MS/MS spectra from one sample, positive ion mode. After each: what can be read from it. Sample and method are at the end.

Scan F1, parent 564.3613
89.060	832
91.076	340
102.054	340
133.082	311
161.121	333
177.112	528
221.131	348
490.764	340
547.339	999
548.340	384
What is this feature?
The ion is C24H54NO13+. A better scan would help confirm this. Elutes at 159 s.

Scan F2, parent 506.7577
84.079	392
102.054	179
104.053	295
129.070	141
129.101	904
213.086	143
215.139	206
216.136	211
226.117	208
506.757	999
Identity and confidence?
Small ions: 129.070 C10H9+, 102.054 C4H8NO2+. Elutes at 166 s.

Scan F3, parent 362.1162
120.081	94	C8H10N+
136.075	60	C8H10NO+
149.071	247	C8H9N2O+
150.091	170	C9H12NO+
166.086	79	C9H12NO2+
168.102	148	C9H14NO2+
195.019	92
214.054	42
298.154	101	C17H20N3O2+ loss of O2S
362.116	999	precursor
Identity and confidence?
[M+H]+ of C17H19N3O4S; best candidate, uncertain: Omeprazole sulfone, COc1ccc2nc(S(=O)(=O)Cc3ncc(C)c(OC)c3C)[nH]c2c1. A better scan would help confirm this. Elutes at 204 s.
Structure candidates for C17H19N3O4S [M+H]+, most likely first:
  Omeprazole sulfone, COc1ccc2nc(S(=O)(=O)Cc3ncc(C)c(OC)c3C)[nH]c2c1: 0.52
  COc1ccc2[nH]c(S(=O)Cc3ncc(C)c(OC)c3C)nc2c1O: 0.03
  other: 0.45

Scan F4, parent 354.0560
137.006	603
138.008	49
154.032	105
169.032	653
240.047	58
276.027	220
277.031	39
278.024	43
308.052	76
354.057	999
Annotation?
Formula candidates: C14H16N3O4S2+, score 0.11. Elutes at 191 s.

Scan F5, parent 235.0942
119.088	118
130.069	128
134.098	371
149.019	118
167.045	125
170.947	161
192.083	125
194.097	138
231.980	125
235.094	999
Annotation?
No annotation. Elutes at 179 s.

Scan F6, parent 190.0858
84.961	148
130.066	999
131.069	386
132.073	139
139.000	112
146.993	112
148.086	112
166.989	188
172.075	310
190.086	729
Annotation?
Likely formula C11H11NO2 ([M+H]+, ion C11H12NO2+). Elutes at 210 s.

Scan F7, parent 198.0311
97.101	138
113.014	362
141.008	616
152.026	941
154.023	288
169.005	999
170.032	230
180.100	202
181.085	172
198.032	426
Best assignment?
The ion is C9H9ClNO2+. Some main peaks are unassigned, so the spectrum may be mixed. Elutes at 162 s.

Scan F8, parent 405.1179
85.029	18
113.023	22
131.035	41
151.039	139	C8H7O3+
152.043	26
204.807	18
229.086	999	C14H13O3+
230.088	213
327.146	21
383.952	17
Best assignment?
Tentative composition C20H21O9+. This ion alone may not settle the call. Elutes at 212 s.

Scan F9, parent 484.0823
125.017	153
127.014	97
141.016	105
152.025	342	C8H7ClN+
169.005	220	C8H6ClO2+
198.028	255
308.048	90	C15H15ClNO2S+
356.062	185	C20H17ClO2S+•
374.068	169	C18H16NO6S+
484.084	999	precursor
Best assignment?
[M+H]+ of C21H22ClNO8S; probably O=C(O)C1OC(OC(=O)C(c2ccccc2Cl)N2CCc3sccc3C2)C(O)C(O)C1O or a near isomer. Elutes at 179 s.
Structure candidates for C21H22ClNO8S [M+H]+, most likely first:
  O=C(O)C1OC(OC(=O)C(c2ccccc2Cl)N2CCc3sccc3C2)C(O)C(O)C1O: 0.72
  other: 0.28

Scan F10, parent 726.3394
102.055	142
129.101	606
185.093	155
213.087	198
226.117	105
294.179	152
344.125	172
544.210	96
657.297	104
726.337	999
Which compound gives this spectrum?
Small ions: 102.055 C4H8NO2+. Elutes at 174 s.

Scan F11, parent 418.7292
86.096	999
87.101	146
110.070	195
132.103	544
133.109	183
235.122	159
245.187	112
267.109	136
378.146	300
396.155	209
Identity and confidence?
Small ions: 86.096 C5H12N+. Elutes at 154 s.

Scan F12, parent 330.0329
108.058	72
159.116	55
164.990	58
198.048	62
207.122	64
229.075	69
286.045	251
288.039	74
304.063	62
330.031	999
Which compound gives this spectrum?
The ion is C15H14ClNNaO2S+. This ion alone may not settle the call. Elutes at 161 s.

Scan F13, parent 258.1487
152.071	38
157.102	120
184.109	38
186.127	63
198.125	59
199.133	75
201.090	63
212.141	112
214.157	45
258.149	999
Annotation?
Tentative composition C16H20NO2+. A better scan would help confirm this. Elutes at 190 s.

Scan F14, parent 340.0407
86.096	119
137.006	180	C7H5OS+
154.032	115	C7H8NOS+
155.016	162	C7H7O2S+
186.032	71
240.047	91	C14H10NOS+ loss of CH5ClO3
276.025	251	C14H11ClNOS+ loss of CH2O2 + H2O
278.024	64
294.036	62
340.041	999	precursor
Which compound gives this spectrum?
Tentative composition C15H15ClNO4S+. Elutes at 159 s.

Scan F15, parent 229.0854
81.071	59
105.032	154
113.974	59
151.038	621	C8H7O3+ loss of C6H6
152.042	59
160.967	51
169.080	49
179.977	48
188.027	70
229.085	999	precursor
Annotation?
Likely formula C14H12O3 ([M+H]+, ion C14H13O3+). Class: Benzene and substituted derivatives. Elutes at 212 s.
Structure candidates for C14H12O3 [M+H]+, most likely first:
  oxybenzone, COc1ccc(C(=O)c2ccccc2)c(O)c1: 0.35
  (2-hydroxy-5-methoxyphenyl)-phenylmethanone, COc1ccc(O)c(C(=O)c2ccccc2)c1: 0.05
  other: 0.60

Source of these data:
Species: Homo sapiens
MS platform: maXis 4G
Preparation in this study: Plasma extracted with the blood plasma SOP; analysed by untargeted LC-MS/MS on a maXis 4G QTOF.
Material: blood plasma
Clinical group: liver cirrhosis
Data set: Nobel twin study blood plasma
MassIVE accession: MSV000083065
